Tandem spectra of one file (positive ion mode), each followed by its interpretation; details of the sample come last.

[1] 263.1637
67.0548 52 C5H7+
72.9376 35
81.0704 69 C6H9+
87.0445 66 C4H7O2+
95.0858 52 C7H11+
105.0699 32 C8H9+
109.1010 32 C8H13+
206.8873 100
224.8983 73
245.2257 34
Interpretation: Composition C16H23O3+; not identified further. Eluted at 13 s.

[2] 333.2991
57.0705 7 C4H9+
64.9230 5
71.0860 9 C5H11+
79.0545 7 C6H7+
81.0703 6 C6H9+
89.0601 100
107.0701 6 C4H11O3+
133.0858 11
151.0963 69 C6H15O4+
315.0863 9
Interpretation: [M+H]+ of C19H40O4; a weak lead is 2-[2-(2-tridecoxyethoxy)ethoxy]ethanol, CCCCCCCCCCCCCOCCOCCOCCO or something close to it. Class: Organooxygen compounds. Eluted at 31 s.
Ranked candidates for C19H40O4 [M+H]+: 2-[2-(2-tridecoxyethoxy)ethoxy]ethanol, CCCCCCCCCCCCCOCCOCCOCCO 0.40; none of these 0.60

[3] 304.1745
69.0340 9 C4H5O+
113.0598 100 C6H9O2+
180.8882 8
208.8826 20
226.8930 20
280.8683 15
280.8974 2
Interpretation: [M+NH4]+ of C14H22O6; a weak lead is C=C(C)C(=O)OCCOCCOCCOC(=O)C(=C)C or something close to it. Eluted at 35 s.
Ranked candidates for C14H22O6 [M+NH4]+: C=C(C)C(=O)OCCOCCOCCOC(=O)C(=C)C 0.44; none of these 0.56

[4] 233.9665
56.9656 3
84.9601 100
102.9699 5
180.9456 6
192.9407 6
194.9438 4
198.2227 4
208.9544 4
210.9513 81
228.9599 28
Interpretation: Likely inorganic or metal-containing ion. Eluted at 35 s.

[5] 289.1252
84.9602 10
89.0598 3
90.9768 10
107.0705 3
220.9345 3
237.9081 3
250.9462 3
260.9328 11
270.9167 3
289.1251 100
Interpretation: Composition C11H22NaO7+; not identified further. This ion alone may not settle the call. Eluted at 64 s.

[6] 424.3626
56.9836 5
70.0374 6
77.9618 5
89.0599 78
106.9316 5
133.0860 49
177.1112 6
235.1732 5
239.1487 100 C10H23O6+
363.6656 6
Interpretation: Likely Laureth-5, CCCCCCCCCCCCOCCOCCOCCOCCOCCO or a close isomer (C22H46O6, [M+NH4]+). Class: Organooxygen compounds. Eluted at 67 s.
Ranked candidates for C22H46O6 [M+NH4]+: Laureth-5, CCCCCCCCCCCCOCCOCCOCCOCCOCCO 0.24; CCCCCCCCCCC(C)OCCOCCOCCOCCOCCO 0.17; CCCCCCCCCC(CC)OCCOCCOCCOCCOCCO 0.09; CCCCCCCC(CCCC)OCCOCCOCCOCCOCCO 0.04; none of these 0.46

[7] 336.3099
53.8950 5
58.9053 6
71.0864 6 C5H11+
89.0601 61
107.0102 5
133.0852 6
151.0963 100 C6H15O4+
246.1387 6
294.9173 8
307.1479 6
Interpretation: Likely Triethylene Glycol Monododecyl Ether, CCCCCCCCCCCCOCCOCCOCCO or a close isomer (C18H38O4, [M+NH4]+). Class: Organooxygen compounds. Eluted at 74 s.
Ranked candidates for C18H38O4 [M+NH4]+: Triethylene Glycol Monododecyl Ether, CCCCCCCCCCCCOCCOCCOCCO 0.75; 2-[2-(2-dodecan-2-yloxyethoxy)ethoxy]ethanol, CCCCCCCCCCC(C)OCCOCCOCCO 0.05; 2-[2-(2-dodecan-3-yloxyethoxy)ethoxy]ethanol, CCCCCCCCCC(CC)OCCOCCOCCO 0.04; none of these 0.16

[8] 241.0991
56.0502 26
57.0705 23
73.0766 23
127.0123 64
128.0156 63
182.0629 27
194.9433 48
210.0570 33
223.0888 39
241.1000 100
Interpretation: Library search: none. Formula: undetermined. Mass differences fit H2O to 223.0888, CH5N to 210.0570. Small ions: 57.0705 C4H9+, 56.0502 C3H6N+. Eluted at 88 s.

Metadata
Mass spectrometer: q-exactive plus
Run type: blank
Project: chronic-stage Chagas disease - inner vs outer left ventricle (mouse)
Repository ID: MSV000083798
